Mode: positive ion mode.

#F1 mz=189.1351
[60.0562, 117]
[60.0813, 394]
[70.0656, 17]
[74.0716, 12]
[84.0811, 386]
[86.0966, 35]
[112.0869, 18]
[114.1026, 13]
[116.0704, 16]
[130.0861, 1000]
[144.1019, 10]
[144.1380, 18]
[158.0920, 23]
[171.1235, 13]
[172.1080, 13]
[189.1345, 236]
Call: [M+H]+ of C7H16N4O2; best candidate, uncertain: Targinine, CNC(=N)NCCCC(N)C(=O)O. Likely class: Carboxylic acids and derivatives. Confidence 0.52. RT 0.9 min.
Ranked candidates for C7H16N4O2 [M+H]+: Targinine, CNC(=N)NCCCC(N)C(=O)O 0.52; Homoarginine, N=C(N)NCCCCC(N)C(=O)O 0.06; N(5)-methyl-arginine, CN(CCCC(N)C(=O)O)C(=N)N 0.05; none of these 0.37
Annotated peaks: 189.1345 C7H17N4O2+ precursor; 130.0861 C6H12NO2+ loss of CH5N3; 84.0811 C5H10N+; 60.0813 C3H10N+

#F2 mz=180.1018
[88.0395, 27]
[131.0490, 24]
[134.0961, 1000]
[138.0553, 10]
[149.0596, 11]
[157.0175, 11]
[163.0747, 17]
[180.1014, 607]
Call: Tentatively N-Methylphenylalanine, CNC(Cc1ccccc1)C(=O)O or a related isomer (C10H13NO2, [M+H]+). Likely class: Carboxylic acids and derivatives. Confidence 0.57. RT 1.1 min.
Ranked candidates for C10H13NO2 [M+H]+: N-Methylphenylalanine, CNC(Cc1ccccc1)C(=O)O 0.42; none of these 0.58
Annotated peaks: 180.1014 C10H14NO2+ precursor; 134.0961 C9H12N+ loss of CH2O2

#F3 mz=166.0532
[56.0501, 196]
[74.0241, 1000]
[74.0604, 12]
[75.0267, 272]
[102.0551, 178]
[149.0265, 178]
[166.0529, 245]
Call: [M+H]+ of C5H11NO3S, probably Methionine sulfoxide, C[S+]([O-])CCC(N)C(=O)O. Likely class: Carboxylic acids and derivatives. Confidence 0.86. RT 0.9 min.
Ranked candidates for C5H11NO3S [M+H]+: Methionine sulfoxide, C[S+]([O-])CCC(N)C(=O)O 0.86; none of these 0.14
Annotated peaks: 166.0529 C5H12NO3S+ precursor; 149.0265 C5H9O3S+ loss of NH3; 102.0551 C4H8NO2+ (piece *CCC(N)C(=O)O); 74.0241 C2H4NO2+ loss of C3H8OS; 56.0501 C3H6N+

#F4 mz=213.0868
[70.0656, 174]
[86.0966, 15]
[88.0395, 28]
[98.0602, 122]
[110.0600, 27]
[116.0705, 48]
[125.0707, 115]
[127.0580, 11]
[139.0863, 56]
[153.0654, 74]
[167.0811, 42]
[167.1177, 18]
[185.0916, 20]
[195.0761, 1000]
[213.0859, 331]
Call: Tentatively O=C(O)CC1NC(=O)C2CCCN2C1=O or a related isomer (C9H12N2O4, [M+H]+). Confidence 0.54. RT 1.3 min.
Ranked candidates for C9H12N2O4 [M+H]+: O=C(O)CC1NC(=O)C2CCCN2C1=O 0.54; none of these 0.46
Annotated peaks: 213.0859 C9H13N2O4+ precursor; 195.0761 C9H11N2O3+ loss of H2O; 167.0811 C8H11N2O2+ loss of CH2O2; 153.0654 C7H9N2O2+ loss of C2H4O2; 139.0863 C7H11N2O+ loss of C2H2O3; 125.0707 C6H9N2O+ loss of C3H4O3; 116.0705 C5H10NO2+ loss of C4H3NO2; 98.0602 C5H8NO+; 70.0656 C4H8N+

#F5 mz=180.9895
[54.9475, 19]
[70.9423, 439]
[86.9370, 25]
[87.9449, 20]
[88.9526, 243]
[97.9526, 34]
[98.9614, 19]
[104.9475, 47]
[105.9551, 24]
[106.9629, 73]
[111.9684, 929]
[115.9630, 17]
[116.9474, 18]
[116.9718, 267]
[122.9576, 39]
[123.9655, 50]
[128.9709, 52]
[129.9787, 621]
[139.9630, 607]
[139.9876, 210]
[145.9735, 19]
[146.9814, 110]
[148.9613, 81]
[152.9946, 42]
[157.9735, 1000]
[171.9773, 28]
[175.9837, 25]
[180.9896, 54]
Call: Reads as inorganic or metal-containing ion. Confidence 0.80. RT 0.3 min.

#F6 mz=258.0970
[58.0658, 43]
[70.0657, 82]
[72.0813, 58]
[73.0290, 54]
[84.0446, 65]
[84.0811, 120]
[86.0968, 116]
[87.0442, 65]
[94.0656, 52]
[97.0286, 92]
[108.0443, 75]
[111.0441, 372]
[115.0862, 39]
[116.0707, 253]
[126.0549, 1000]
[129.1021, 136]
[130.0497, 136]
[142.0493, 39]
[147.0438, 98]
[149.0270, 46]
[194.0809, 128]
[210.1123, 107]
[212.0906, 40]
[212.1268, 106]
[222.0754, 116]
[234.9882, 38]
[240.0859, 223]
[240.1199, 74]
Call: [M+H]+ of C11H15NO6; best candidate, uncertain: O=C(O)CCC(NCc1ccc(CO)o1)C(=O)O. Confidence 0.55. RT 1.0 min.
Ranked candidates for C11H15NO6 [M+H]+: O=C(O)CCC(NCc1ccc(CO)o1)C(=O)O 0.55; Cc1c(O)c(=O)ccn1C1OC(CO)C(O)C1O 0.11; O=C(O)C1=CN(C2OC(CO)C(O)C2O)C=CC1 (in silico) 0.04; none of these 0.30
Annotated peaks: 240.0859 C11H14NO5+ loss of H2O; 222.0754 C11H12NO4+ loss of 2 H2O; 194.0809 C10H12NO3+ loss of CH2O2 + H2O; 147.0438 C9H7O2+; 130.0497 C5H8NO3+; 126.0549 C6H8NO2+; 116.0707 C5H10NO2+; 111.0441 C6H7O2+; 108.0443 C6H6NO+; 97.0286 C5H5O2+; 94.0656 C6H8N+; 87.0442 C4H7O2+; 86.0968 C5H12N+; 84.0811 C5H10N+; 84.0446 C4H6NO+; 73.0290 C3H5O2+; 72.0813 C4H10N+; 70.0657 C4H8N+; 58.0658 C3H8N+

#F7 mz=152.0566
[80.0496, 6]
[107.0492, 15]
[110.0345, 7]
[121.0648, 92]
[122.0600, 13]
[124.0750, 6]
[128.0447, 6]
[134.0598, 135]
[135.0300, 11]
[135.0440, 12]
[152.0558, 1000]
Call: Best ion formula, uncertain: C5H6N5O+. RT 1.0 min.

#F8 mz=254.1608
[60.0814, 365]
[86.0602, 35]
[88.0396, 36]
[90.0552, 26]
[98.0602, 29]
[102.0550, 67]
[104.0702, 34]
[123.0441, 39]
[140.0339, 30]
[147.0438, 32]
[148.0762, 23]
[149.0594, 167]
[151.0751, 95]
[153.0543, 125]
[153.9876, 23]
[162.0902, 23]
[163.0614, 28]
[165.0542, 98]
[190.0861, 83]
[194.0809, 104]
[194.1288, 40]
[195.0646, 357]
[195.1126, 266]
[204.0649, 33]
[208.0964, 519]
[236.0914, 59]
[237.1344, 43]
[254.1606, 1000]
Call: Best ion formula, uncertain: C11H20N5O2+. The call may need more than this one scan. RT 1.3 min.

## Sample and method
Organism: Solanum asperum
Instrument: Q Exactive Plus
Preparation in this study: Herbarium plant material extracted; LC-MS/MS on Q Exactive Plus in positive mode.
Method: positive mode, Q Exactive Plus
Material: herbarium plant specimen
Project: RFA Herbarium Solanum samples 2018
